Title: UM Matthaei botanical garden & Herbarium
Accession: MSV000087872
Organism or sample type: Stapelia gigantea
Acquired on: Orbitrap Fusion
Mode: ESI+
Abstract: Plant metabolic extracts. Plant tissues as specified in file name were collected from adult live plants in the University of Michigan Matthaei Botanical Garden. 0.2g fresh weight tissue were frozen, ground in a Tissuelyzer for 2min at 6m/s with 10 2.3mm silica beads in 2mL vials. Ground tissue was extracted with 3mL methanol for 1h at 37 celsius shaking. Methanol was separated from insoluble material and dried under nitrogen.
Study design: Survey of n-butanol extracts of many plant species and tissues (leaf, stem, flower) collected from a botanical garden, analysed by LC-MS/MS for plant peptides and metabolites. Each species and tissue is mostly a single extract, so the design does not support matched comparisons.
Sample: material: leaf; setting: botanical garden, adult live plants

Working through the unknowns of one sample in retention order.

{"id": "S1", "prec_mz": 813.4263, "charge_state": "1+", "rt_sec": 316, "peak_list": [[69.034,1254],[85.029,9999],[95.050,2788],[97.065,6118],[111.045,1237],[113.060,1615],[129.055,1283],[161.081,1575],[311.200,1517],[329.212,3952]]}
Ion C41H65O16+, likely [M+H]+ of C41H64O16; structure open.
Peak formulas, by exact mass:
69.034 = C4H5O+
85.029 = C4H5O2+
95.050 = C6H7O+
97.065 = C6H9O+
111.045 = C6H7O2+
113.060 = C6H9O2+
129.055 = C6H9O3+
161.081 = C7H13O4+
311.200 = C21H27O2+
329.212 = C21H29O3+

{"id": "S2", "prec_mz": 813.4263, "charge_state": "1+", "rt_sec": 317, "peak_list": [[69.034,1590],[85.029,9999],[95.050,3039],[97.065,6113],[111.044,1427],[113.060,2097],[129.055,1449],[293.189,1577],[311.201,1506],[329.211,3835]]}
Ion C41H65O16+, likely [M+H]+ of C41H64O16; structure open.
Peak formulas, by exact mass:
69.034 = C4H5O+
85.029 = C4H5O2+
95.050 = C6H7O+
97.065 = C6H9O+
111.044 = C6H7O2+
113.060 = C6H9O2+
129.055 = C6H9O3+
293.189 = C21H25O+
311.201 = C21H27O2+
329.211 = C21H29O3+

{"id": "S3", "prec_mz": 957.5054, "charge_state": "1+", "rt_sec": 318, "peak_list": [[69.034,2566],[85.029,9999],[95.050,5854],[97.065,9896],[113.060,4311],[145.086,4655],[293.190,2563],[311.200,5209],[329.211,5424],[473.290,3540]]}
Ion C48H77O19+, likely [M+H]+ of C48H76O19; structure open.
Peak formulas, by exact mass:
69.034 = C4H5O+
85.029 = C4H5O2+
95.050 = C6H7O+
97.065 = C6H9O+
113.060 = C6H9O2+
145.086 = C7H13O3+
293.190 = C21H25O+
311.200 = C21H27O2+
329.211 = C21H29O3+
473.290 = C28H41O6+

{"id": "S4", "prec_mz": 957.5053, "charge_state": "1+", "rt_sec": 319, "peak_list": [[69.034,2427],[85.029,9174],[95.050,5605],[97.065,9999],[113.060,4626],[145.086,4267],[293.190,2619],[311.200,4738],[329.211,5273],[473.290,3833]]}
Ion C48H77O19+, likely [M+H]+ of C48H76O19; structure open.
Peak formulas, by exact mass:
69.034 = C4H5O+
85.029 = C4H5O2+
95.050 = C6H7O+
97.065 = C6H9O+
113.060 = C6H9O2+
145.086 = C7H13O3+
293.190 = C21H25O+
311.200 = C21H27O2+
329.211 = C21H29O3+
473.290 = C28H41O6+

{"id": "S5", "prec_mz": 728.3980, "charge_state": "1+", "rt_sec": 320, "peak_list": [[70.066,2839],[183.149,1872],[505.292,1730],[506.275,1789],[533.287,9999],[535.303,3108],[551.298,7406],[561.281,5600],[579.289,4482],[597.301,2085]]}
Small ions: 70.066 C4H8N+. Possible markers: 70.066 (proline immonium).

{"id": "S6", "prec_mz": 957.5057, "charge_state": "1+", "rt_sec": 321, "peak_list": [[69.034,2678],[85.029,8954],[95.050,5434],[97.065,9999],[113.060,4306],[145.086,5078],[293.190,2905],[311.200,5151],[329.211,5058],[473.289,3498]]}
Ion C48H77O19+, likely [M+H]+ of C48H76O19; structure open.
Peak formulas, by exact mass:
69.034 = C4H5O+
85.029 = C4H5O2+
95.050 = C6H7O+
97.065 = C6H9O+
113.060 = C6H9O2+
145.086 = C7H13O3+
293.190 = C21H25O+
311.200 = C21H27O2+
329.211 = C21H29O3+
473.289 = C28H41O6+

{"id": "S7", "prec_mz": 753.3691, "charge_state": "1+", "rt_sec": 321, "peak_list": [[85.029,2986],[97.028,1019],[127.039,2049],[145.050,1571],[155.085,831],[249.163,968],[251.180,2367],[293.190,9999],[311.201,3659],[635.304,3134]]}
Best ion formula, uncertain: C38H57O15+.
Peak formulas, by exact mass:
85.029 = C4H5O2+
97.028 = C5H5O2+
127.039 = C6H7O3+
145.050 = C6H9O4+
155.085 = C12H11+
249.163 = C19H21+
251.180 = C19H23+
293.190 = C21H25O+
311.201 = C21H27O2+
635.304 = C33H47O12+

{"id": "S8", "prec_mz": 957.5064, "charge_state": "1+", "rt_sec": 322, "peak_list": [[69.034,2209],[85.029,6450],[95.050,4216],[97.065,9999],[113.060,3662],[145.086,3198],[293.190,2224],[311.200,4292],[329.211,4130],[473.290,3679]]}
Ion C48H77O19+, likely [M+H]+ of C48H76O19; structure open.
Peak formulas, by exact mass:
69.034 = C4H5O+
85.029 = C4H5O2+
95.050 = C6H7O+
97.065 = C6H9O+
113.060 = C6H9O2+
145.086 = C7H13O3+
293.190 = C21H25O+
311.200 = C21H27O2+
329.211 = C21H29O3+
473.290 = C28H41O6+

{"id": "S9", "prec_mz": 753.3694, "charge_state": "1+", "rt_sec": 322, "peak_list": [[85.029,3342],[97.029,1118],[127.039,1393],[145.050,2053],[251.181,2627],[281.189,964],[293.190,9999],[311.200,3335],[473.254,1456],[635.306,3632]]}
Best ion formula, uncertain: C38H57O15+.
Peak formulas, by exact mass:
85.029 = C4H5O2+
97.029 = C5H5O2+
127.039 = C6H7O3+
145.050 = C6H9O4+
251.181 = C19H23+
281.189 = C20H25O+
293.190 = C21H25O+
311.200 = C21H27O2+
473.254 = C27H37O7+
635.306 = C33H47O12+

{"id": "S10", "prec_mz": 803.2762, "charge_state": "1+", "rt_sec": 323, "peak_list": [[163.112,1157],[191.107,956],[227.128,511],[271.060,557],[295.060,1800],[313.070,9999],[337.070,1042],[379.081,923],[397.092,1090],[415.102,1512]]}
Ion C39H47O18+, likely [M+H]+ of C39H46O18; structure open.
Peak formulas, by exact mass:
163.112 = C11H15O+
191.107 = C12H15O2+
227.128 = C12H19O4+
271.060 = C15H11O5+
295.060 = C17H11O5+
313.070 = C17H13O6+
337.070 = C19H13O6+
379.081 = C21H15O7+
397.092 = C21H17O8+
415.102 = C21H19O9+

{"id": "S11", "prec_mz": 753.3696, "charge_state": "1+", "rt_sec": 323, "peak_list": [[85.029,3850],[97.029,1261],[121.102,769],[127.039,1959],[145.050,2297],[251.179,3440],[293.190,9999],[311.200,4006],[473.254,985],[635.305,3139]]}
Best ion formula, uncertain: C38H57O15+.
Peak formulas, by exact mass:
85.029 = C4H5O2+
97.029 = C5H5O2+
121.102 = C9H13+
127.039 = C6H7O3+
145.050 = C6H9O4+
251.179 = C19H23+
293.190 = C21H25O+
311.200 = C21H27O2+
473.254 = C27H37O7+
635.305 = C33H47O12+

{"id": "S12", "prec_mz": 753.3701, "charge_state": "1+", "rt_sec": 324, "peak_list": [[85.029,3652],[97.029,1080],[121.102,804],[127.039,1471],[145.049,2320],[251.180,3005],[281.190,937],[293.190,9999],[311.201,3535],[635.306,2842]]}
Best ion formula, uncertain: C38H57O15+.
Peak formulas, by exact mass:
85.029 = C4H5O2+
97.029 = C5H5O2+
121.102 = C9H13+
127.039 = C6H7O3+
145.049 = C6H9O4+
251.180 = C19H23+
281.190 = C20H25O+
293.190 = C21H25O+
311.201 = C21H27O2+
635.306 = C33H47O12+

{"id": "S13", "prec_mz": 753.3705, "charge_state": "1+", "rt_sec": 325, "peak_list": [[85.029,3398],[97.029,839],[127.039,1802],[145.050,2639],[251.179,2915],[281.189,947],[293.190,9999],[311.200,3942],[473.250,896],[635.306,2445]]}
Best ion formula, uncertain: C38H57O15+.
Peak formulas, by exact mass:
85.029 = C4H5O2+
97.029 = C5H5O2+
127.039 = C6H7O3+
145.050 = C6H9O4+
251.179 = C19H23+
281.189 = C20H25O+
293.190 = C21H25O+
311.200 = C21H27O2+
635.306 = C33H47O12+

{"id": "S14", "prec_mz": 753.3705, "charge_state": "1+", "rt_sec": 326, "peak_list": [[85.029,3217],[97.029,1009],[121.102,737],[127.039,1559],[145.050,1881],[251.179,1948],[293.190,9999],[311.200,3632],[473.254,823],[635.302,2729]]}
Best ion formula, uncertain: C38H57O15+.
Peak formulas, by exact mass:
85.029 = C4H5O2+
97.029 = C5H5O2+
121.102 = C9H13+
127.039 = C6H7O3+
145.050 = C6H9O4+
251.179 = C19H23+
293.190 = C21H25O+
311.200 = C21H27O2+
473.254 = C27H37O7+

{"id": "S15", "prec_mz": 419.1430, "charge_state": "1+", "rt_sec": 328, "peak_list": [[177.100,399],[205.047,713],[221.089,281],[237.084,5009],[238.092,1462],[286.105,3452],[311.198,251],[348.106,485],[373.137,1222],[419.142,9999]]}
Formula candidates: C18H24N2NaO8+ (87% of fragment height). Mass differences fit CH2O2 to 373.137.

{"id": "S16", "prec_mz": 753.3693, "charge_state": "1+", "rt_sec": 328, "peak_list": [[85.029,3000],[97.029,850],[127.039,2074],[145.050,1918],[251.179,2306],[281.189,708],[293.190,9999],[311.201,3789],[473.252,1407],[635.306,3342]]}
Best ion formula, uncertain: C38H57O15+.
Peak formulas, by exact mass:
85.029 = C4H5O2+
97.029 = C5H5O2+
127.039 = C6H7O3+
145.050 = C6H9O4+
251.179 = C19H23+
281.189 = C20H25O+
293.190 = C21H25O+
311.201 = C21H27O2+
473.252 = C27H37O7+
635.306 = C33H47O12+

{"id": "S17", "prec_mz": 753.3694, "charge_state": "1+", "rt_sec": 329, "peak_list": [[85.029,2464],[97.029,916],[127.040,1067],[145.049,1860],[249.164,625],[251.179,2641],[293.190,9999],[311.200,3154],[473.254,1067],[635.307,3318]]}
Best ion formula, uncertain: C38H57O15+.
Peak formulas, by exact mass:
85.029 = C4H5O2+
97.029 = C5H5O2+
127.040 = C6H7O3+
145.049 = C6H9O4+
249.164 = C19H21+
251.179 = C19H23+
293.190 = C21H25O+
311.200 = C21H27O2+
473.254 = C27H37O7+
635.307 = C33H47O12+

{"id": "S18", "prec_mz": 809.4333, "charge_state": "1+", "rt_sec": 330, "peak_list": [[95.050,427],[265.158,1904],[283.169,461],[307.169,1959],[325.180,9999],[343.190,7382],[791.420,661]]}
Ion C42H65O15+, likely [M+H]+ of C42H64O15; structure open. Class: Steroids and steroid derivatives.
Peak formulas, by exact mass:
95.050 = C6H7O+
265.158 = C19H21O+
283.169 = C19H23O2+
307.169 = C21H23O2+
325.180 = C21H25O3+
343.190 = C21H27O4+
791.420 = C42H63O14+ loss of H2O

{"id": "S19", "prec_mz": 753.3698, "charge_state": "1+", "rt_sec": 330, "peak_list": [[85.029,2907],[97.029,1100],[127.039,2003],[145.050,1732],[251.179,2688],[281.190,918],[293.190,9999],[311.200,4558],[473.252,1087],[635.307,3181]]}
Best ion formula, uncertain: C38H57O15+.
Peak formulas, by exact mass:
85.029 = C4H5O2+
97.029 = C5H5O2+
127.039 = C6H7O3+
145.050 = C6H9O4+
251.179 = C19H23+
281.190 = C20H25O+
293.190 = C21H25O+
311.200 = C21H27O2+
473.252 = C27H37O7+
635.307 = C33H47O12+

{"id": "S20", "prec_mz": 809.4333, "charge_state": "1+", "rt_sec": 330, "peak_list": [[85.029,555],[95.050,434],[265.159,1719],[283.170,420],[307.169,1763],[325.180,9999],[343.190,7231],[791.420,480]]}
Ion C42H65O15+, likely [M+H]+ of C42H64O15; structure open.
Peak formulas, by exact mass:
85.029 = C4H5O2+
95.050 = C6H7O+
265.159 = C19H21O+
283.170 = C19H23O2+
307.169 = C21H23O2+
325.180 = C21H25O3+
343.190 = C21H27O4+
791.420 = C42H63O14+ loss of H2O

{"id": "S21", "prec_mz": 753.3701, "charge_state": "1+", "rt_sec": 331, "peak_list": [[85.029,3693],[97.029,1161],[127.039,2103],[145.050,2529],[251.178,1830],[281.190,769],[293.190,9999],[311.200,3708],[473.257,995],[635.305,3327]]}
Best ion formula, uncertain: C38H57O15+.
Peak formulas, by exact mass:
85.029 = C4H5O2+
97.029 = C5H5O2+
127.039 = C6H7O3+
145.050 = C6H9O4+
281.190 = C20H25O+
293.190 = C21H25O+
311.200 = C21H27O2+
473.257 = C20H41O12+
635.305 = C33H47O12+

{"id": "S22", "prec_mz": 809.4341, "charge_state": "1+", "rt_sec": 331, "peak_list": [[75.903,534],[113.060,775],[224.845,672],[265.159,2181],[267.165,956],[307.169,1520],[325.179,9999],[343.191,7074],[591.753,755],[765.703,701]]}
Ion C42H65O15+, likely [M+H]+ of C42H64O15; structure open. Class: Steroids and steroid derivatives.
Peak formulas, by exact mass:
113.060 = C6H9O2+
265.159 = C19H21O+
307.169 = C21H23O2+
325.179 = C21H25O3+
343.191 = C21H27O4+

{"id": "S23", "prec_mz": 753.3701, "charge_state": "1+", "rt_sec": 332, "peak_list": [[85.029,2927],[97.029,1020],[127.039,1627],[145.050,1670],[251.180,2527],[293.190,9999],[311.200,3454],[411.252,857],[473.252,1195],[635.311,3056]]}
Best ion formula, uncertain: C38H57O15+.
Peak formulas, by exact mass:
85.029 = C4H5O2+
97.029 = C5H5O2+
127.039 = C6H7O3+
145.050 = C6H9O4+
251.180 = C19H23+
293.190 = C21H25O+
311.200 = C21H27O2+
411.252 = C26H35O4+
473.252 = C27H37O7+

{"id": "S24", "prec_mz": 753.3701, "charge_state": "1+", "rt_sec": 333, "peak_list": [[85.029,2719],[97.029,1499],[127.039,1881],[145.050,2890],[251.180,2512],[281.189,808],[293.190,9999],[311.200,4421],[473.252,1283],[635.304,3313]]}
Best ion formula, uncertain: C38H57O15+.
Peak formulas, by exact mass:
85.029 = C4H5O2+
97.029 = C5H5O2+
127.039 = C6H7O3+
145.050 = C6H9O4+
251.180 = C19H23+
281.189 = C20H25O+
293.190 = C21H25O+
311.200 = C21H27O2+
473.252 = C27H37O7+
635.304 = C33H47O12+

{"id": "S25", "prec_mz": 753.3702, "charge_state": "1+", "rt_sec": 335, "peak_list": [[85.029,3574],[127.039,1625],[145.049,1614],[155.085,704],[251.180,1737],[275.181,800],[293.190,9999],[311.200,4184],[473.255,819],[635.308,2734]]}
Best ion formula, uncertain: C38H57O15+.
Peak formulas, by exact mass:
85.029 = C4H5O2+
127.039 = C6H7O3+
145.049 = C6H9O4+
155.085 = C12H11+
251.180 = C19H23+
275.181 = C21H23+
293.190 = C21H25O+
311.200 = C21H27O2+
473.255 = C27H37O7+
635.308 = C33H47O12+

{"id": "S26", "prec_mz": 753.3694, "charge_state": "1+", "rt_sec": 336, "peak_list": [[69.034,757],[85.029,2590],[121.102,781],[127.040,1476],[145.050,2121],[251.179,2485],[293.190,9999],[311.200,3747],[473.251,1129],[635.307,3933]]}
Best ion formula, uncertain: C38H57O15+.
Peak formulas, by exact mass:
69.034 = C4H5O+
85.029 = C4H5O2+
121.102 = C9H13+
127.040 = C6H7O3+
145.050 = C6H9O4+
251.179 = C19H23+
293.190 = C21H25O+
311.200 = C21H27O2+
635.307 = C33H47O12+

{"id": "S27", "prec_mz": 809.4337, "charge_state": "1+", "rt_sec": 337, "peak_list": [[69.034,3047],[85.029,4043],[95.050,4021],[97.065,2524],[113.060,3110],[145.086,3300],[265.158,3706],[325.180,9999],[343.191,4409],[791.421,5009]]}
Ion C42H65O15+, likely [M+H]+ of C42H64O15; structure open.
Peak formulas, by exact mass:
69.034 = C4H5O+
85.029 = C4H5O2+
95.050 = C6H7O+
97.065 = C6H9O+
113.060 = C6H9O2+
145.086 = C7H13O3+
265.158 = C19H21O+
325.180 = C21H25O3+
343.191 = C21H27O4+
791.421 = C42H63O14+ loss of H2O

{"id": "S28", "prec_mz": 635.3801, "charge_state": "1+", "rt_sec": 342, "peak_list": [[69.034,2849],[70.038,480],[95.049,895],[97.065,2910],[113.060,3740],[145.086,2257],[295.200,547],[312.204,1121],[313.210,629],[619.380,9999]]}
Ion C35H55O10+, likely [M+H]+ of C35H54O10; structure open. A better scan would help confirm this.
Possible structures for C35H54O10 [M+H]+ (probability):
0.07 COC1CC(OC2CCC3(C)C(=CCC4C3C(OC(C)=O)C(OC(=O)CC(C)C)C3(C)C(C(C)=O)CCC43O)C2)OC(C)C1O
0.04 COC1CC(OC2C(C)OC(OC3CCC4(C)C(=CCC5C4CCC46C(=O)OC(C)C4CCC56O)C3)CC2OC)OC(C)C1O
0.89 other
Peak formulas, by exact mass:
69.034 = C4H5O+
95.049 = C6H7O+
97.065 = C6H9O+
113.060 = C6H9O2+
145.086 = C7H13O3+

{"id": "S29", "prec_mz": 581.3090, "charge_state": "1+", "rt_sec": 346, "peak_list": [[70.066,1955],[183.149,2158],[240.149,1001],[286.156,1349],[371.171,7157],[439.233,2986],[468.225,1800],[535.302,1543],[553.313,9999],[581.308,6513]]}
Best ion formula, uncertain: C30H41N6O6+.
Peak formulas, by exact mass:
70.066 = C4H8N+
183.149 = C10H19N2O+
240.149 = C15H18N3+
286.156 = C16H20N3O2+
371.171 = C19H23N4O4+
439.233 = C24H31N4O4+
468.225 = C24H30N5O5+
535.302 = C29H39N6O4+ loss of CH2O2
553.313 = C29H41N6O5+ loss of CO
581.308 = C30H41N6O6+ precursor

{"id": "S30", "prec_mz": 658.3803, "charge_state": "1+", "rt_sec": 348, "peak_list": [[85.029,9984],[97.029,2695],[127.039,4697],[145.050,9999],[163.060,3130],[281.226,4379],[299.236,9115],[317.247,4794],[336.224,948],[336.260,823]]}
[M+NH4]+ of C33H52O12; a weak lead is CC(=O)C1CCC2C3CC=C4CC(OC5OC(CO)C(O)C(O)C5OC5OC(CO)C(O)C(O)C5O)CCC4(C)C3CCC12C or something close to it.
Possible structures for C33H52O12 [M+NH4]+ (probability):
0.10 CC(=O)C1CCC2C3CC=C4CC(OC5OC(CO)C(O)C(O)C5OC5OC(CO)C(O)C(O)C5O)CCC4(C)C3CCC12C
0.07 CC(=O)C1CCC2C3CC=C4CC(OC5OC(COC6OC(CO)C(O)C(O)C6O)C(O)C(O)C5O)CCC4(C)C3CCC12C
0.03 CC(=O)C1CCC2C3CC=C4CC(OC5OC(CO)C(OC6OC(CO)C(O)C(O)C6O)C(O)C5O)CCC4(C)C3CCC12C (in silico)
0.80 other
Peak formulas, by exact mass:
85.029 = C4H5O2+
97.029 = C5H5O2+
127.039 = C6H7O3+
145.050 = C6H9O4+
163.060 = C6H11O5+
281.226 = C21H29+
299.236 = C21H31O+
317.247 = C21H33O2+

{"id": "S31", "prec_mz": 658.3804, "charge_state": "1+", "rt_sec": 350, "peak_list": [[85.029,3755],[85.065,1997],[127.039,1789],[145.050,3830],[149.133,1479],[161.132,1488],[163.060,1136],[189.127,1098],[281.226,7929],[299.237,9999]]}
[M+NH4]+ of C33H52O12; a weak lead is CC(=O)C1CCC2C3CC=C4CC(OC5OC(CO)C(O)C(O)C5OC5OC(CO)C(O)C(O)C5O)CCC4(C)C3CCC12C or something close to it.
Possible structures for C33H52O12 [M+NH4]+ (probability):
0.10 CC(=O)C1CCC2C3CC=C4CC(OC5OC(CO)C(O)C(O)C5OC5OC(CO)C(O)C(O)C5O)CCC4(C)C3CCC12C
0.07 CC(=O)C1CCC2C3CC=C4CC(OC5OC(COC6OC(CO)C(O)C(O)C6O)C(O)C(O)C5O)CCC4(C)C3CCC12C
0.03 CC(=O)C1CCC2C3CC=C4CC(OC5OC(CO)C(OC6OC(CO)C(O)C(O)C6O)C(O)C5O)CCC4(C)C3CCC12C (in silico)
0.80 other
Peak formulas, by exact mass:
85.029 = C4H5O2+
85.065 = C5H9O+
127.039 = C6H7O3+
145.050 = C6H9O4+
149.133 = C11H17+
161.132 = C12H17+
163.060 = C6H11O5+
189.127 = C13H17O+
281.226 = C21H29+
299.237 = C21H31O+

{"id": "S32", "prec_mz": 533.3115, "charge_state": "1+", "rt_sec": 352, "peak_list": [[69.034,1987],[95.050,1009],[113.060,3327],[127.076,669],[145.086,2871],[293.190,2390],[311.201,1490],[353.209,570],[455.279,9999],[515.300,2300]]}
Ion C30H45O8+, likely [M+H]+ of C30H44O8; structure open.
Peak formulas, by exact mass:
69.034 = C4H5O+
95.050 = C6H7O+
113.060 = C6H9O2+
127.076 = C7H11O2+
145.086 = C7H13O3+
293.190 = C21H25O+
311.201 = C21H27O2+
455.279 = C28H39O5+ loss of C2H6O3
515.300 = C30H43O7+ loss of H2O

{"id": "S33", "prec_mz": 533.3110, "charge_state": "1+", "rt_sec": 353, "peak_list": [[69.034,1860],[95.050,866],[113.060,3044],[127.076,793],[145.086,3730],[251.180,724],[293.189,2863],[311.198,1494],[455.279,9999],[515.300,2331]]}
Ion C30H45O8+, likely [M+H]+ of C30H44O8; structure open.
Peak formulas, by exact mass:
69.034 = C4H5O+
95.050 = C6H7O+
113.060 = C6H9O2+
127.076 = C7H11O2+
145.086 = C7H13O3+
251.180 = C19H23+
293.189 = C21H25O+
455.279 = C28H39O5+ loss of C2H6O3
515.300 = C30H43O7+ loss of H2O

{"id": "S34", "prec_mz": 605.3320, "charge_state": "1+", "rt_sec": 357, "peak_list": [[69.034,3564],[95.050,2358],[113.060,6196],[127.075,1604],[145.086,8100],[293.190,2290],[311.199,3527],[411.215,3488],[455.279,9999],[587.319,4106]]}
Ion C33H49O10+, likely [M+H]+ of C33H48O10; structure open.
Peak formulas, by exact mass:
69.034 = C4H5O+
95.050 = C6H7O+
113.060 = C6H9O2+
127.075 = C7H11O2+
145.086 = C7H13O3+
293.190 = C21H25O+
411.215 = C25H31O5+
455.279 = C28H39O5+
